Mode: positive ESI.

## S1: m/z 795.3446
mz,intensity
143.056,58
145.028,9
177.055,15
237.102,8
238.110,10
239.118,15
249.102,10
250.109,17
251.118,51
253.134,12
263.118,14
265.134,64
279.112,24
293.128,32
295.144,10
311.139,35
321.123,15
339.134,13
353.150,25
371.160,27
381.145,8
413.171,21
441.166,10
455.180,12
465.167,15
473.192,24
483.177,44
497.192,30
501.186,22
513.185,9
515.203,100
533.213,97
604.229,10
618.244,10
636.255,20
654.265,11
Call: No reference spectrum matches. No formula scored well. Collision energy 27.5.

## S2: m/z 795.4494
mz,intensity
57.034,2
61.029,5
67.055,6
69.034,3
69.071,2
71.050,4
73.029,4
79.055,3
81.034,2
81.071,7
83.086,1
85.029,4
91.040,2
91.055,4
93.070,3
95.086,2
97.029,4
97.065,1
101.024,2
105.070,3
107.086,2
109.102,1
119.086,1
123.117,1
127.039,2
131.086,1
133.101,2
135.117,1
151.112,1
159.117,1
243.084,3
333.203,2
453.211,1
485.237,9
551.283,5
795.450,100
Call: Assigned ions: 551.283 C27H44NaO10+, 485.237 C22H38NaO10+, 81.071 C6H9+, 71.050 C4H7O+, 67.055 C5H7+, 61.029 C2H5O2+. Best ion formula, uncertain: C40H68NaO14+. Estimated probability 0.59. Collision energy 27.5.

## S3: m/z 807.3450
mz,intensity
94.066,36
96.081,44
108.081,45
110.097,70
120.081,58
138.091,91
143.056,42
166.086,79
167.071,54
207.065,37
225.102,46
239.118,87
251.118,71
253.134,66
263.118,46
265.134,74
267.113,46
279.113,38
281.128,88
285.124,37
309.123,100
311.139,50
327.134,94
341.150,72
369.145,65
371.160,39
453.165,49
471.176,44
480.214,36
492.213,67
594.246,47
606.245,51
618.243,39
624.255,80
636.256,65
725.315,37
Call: Best ion formula, uncertain: C41H51N4O13+. Estimated probability 0.52. Collision energy 27.5.

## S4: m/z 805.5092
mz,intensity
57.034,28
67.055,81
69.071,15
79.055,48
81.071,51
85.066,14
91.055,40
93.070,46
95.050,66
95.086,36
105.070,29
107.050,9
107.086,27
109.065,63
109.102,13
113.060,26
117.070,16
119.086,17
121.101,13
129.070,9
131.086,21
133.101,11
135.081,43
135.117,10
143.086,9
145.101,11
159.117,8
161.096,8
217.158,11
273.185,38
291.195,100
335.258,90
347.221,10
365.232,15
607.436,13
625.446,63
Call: Assigned ions: 335.258 C21H35O3+, 291.195 C18H27O3+, 95.050 C6H7O+, 67.055 C5H7+. Best ion formula, uncertain: C45H73O12+. Estimated probability 0.53. Collision energy 27.5.

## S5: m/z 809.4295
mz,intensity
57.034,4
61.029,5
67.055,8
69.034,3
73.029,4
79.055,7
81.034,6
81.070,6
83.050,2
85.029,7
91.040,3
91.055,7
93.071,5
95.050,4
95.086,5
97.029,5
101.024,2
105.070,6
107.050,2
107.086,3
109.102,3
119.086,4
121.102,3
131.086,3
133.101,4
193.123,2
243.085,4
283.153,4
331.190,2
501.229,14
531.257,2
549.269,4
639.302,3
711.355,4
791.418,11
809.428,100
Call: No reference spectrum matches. No formula scored well. Small ions: 105.070 C8H9+, 97.029 C5H5O2+, 91.055 C7H7+, 85.029 C4H5O2+, 81.070 C6H9+. Collision energy 27.5.

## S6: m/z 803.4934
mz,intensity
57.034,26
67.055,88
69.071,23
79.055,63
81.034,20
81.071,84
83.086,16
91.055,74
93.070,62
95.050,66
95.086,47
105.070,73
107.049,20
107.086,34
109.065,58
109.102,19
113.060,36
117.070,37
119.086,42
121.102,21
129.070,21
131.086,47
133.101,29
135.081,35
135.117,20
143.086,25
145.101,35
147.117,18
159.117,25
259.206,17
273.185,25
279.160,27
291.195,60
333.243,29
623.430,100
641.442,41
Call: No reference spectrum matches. No formula scored well. Losses from the precursor: C6H10O5 to 641.442, C6H12O6 to 623.430. Small ions: 109.065 C7H9O+, 105.070 C8H9+, 95.050 C6H7O+, 93.070 C7H9+, 91.055 C7H7+. Collision energy 27.5.

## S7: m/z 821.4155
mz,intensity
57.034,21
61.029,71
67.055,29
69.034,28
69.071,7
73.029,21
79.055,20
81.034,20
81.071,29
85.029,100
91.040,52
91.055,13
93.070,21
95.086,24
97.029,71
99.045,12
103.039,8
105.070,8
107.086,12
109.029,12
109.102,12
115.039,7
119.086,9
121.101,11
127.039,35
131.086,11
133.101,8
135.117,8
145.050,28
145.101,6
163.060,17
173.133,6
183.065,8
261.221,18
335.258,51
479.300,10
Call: Main product ions: 97.029 C5H5O2+, 85.029 C4H5O2+, 61.029 C2H5O2+. Best ion formula, uncertain: C39H65O18+. Estimated probability 0.56. Collision energy 27.5.

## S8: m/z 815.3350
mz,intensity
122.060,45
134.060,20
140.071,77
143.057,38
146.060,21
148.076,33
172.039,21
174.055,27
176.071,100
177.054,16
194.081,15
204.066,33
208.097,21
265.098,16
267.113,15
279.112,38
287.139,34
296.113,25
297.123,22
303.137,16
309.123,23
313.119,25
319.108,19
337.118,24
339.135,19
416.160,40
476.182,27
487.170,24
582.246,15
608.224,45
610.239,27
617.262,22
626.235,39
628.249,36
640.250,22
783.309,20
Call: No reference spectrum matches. No formula scored well. Losses from the precursor: CH4O to 783.309. Small ions: 140.071 C7H10NO2+, 122.060 C7H8NO+. Collision energy 27.5.

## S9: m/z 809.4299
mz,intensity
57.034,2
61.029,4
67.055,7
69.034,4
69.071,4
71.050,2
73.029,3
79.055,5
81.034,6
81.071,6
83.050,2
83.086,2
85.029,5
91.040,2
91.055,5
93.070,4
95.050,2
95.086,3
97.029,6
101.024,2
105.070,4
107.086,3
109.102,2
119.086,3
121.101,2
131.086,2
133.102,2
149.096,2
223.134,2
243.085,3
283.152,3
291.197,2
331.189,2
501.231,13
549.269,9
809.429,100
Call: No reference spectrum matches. No formula scored well. Small ions: 119.086 C9H11+, 107.086 C8H11+, 105.070 C8H9+, 97.029 C5H5O2+, 93.070 C7H9+. Collision energy 27.5.

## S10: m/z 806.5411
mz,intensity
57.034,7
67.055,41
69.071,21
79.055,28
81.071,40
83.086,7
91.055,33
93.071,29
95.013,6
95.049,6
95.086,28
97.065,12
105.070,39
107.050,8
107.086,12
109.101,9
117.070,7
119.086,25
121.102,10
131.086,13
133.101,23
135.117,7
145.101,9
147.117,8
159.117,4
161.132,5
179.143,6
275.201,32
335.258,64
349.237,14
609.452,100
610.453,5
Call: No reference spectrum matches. No formula scored well. Small ions: 133.101 C10H13+, 131.086 C10H11+, 119.086 C9H11+, 105.070 C8H9+, 95.086 C7H11+. Collision energy 27.5.

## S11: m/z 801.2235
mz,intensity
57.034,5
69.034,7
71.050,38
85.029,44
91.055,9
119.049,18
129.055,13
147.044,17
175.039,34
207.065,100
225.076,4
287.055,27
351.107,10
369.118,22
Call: Peaks explained: 207.065 C11H11O4+, 175.039 C10H7O3+, 85.029 C4H5O2+, 71.050 C4H7O+. [M+H]+ of C38H40O19; a weak lead is COc1cc(C=CC(=O)OC2C(Oc3c(-c4ccc(O)cc4)oc4cc(O)cc(O)c4c3=O)OC(COC3OC(C)C(O)C(O)C3O)C(O)C2O)cc(OC)c1O or something close to it. Estimated probability 0.52. Collision energy 27.5.
Ranked candidates for C38H40O19 [M+H]+: 0.35 COc1cc(C=CC(=O)OC2C(Oc3c(-c4ccc(O)cc4)oc4cc(O)cc(O)c4c3=O)OC(COC3OC(C)C(O)C(O)C3O)C(O)C2O)cc(OC)c1O; 0.05 COc1cc(C=CC(=O)OCC2OC(Oc3c(-c4ccc(O)cc4)oc4cc(OC5OC(C)C(O)C(O)C5O)cc(O)c4c3=O)C(O)C(O)C2O)cc(OC)c1O; 0.60 none of these

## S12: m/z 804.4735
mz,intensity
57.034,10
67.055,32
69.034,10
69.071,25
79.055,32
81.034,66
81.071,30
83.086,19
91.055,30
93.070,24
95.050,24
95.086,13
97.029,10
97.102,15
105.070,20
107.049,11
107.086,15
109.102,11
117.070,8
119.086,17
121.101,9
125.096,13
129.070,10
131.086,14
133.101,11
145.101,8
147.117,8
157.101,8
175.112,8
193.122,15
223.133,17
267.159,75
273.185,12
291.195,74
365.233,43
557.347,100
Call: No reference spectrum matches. No formula scored well. Small ions: 119.086 C9H11+, 105.070 C8H9+, 95.050 C6H7O+, 93.070 C7H9+, 91.055 C7H7+. Collision energy 27.5.

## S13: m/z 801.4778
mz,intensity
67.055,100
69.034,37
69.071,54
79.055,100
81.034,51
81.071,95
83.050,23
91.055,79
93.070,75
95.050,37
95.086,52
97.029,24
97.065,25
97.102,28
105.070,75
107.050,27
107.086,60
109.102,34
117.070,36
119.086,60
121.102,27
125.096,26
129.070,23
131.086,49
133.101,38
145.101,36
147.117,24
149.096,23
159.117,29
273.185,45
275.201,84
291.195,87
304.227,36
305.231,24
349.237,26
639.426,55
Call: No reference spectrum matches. No formula scored well. Losses from the precursor: C6H10O5 to 639.426. Small ions: 119.086 C9H11+, 107.086 C8H11+, 105.070 C8H9+, 93.070 C7H9+, 91.055 C7H7+. Collision energy 27.5.

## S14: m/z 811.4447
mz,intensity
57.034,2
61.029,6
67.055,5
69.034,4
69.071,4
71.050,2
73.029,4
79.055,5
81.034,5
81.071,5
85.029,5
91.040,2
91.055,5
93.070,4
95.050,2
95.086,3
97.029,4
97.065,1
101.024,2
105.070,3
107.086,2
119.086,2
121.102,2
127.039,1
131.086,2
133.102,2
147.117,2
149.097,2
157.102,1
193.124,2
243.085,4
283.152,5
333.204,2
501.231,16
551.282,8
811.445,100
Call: Peaks explained: 551.282 C27H44NaO10+, 501.231 C22H38NaO11+, 67.055 C5H7+, 61.029 C2H5O2+. Best ion formula, uncertain: C40H68NaO15+. Estimated probability 0.56. Collision energy 27.5.

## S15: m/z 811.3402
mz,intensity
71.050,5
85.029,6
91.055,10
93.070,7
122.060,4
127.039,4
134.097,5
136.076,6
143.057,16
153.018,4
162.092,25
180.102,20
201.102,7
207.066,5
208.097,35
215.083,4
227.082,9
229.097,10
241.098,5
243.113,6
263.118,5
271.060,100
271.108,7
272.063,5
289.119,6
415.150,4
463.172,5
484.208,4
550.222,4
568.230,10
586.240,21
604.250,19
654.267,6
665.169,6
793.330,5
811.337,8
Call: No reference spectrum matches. No formula scored well. Small ions: 136.076 C8H10NO+, 93.070 C7H9+, 91.055 C7H7+. Collision energy 27.5.

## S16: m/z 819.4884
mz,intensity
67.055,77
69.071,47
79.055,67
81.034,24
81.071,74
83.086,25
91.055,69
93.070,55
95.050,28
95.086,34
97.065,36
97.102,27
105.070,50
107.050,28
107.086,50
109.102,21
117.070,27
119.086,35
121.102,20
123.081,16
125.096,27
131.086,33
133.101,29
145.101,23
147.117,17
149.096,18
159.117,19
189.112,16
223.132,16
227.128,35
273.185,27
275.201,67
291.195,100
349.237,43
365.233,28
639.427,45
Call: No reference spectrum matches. No formula scored well. Losses from the precursor: C6H12O6 to 639.427. Small ions: 119.086 C9H11+, 107.086 C8H11+, 105.070 C8H9+, 95.086 C7H11+, 93.070 C7H9+. Collision energy 27.5.

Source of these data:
Source given for the study: Wisteria sinensis
Acquired on: Q Exactive
Title: Reference metabolome of Wisteria sinensis, several tissues, redundant spectra removed
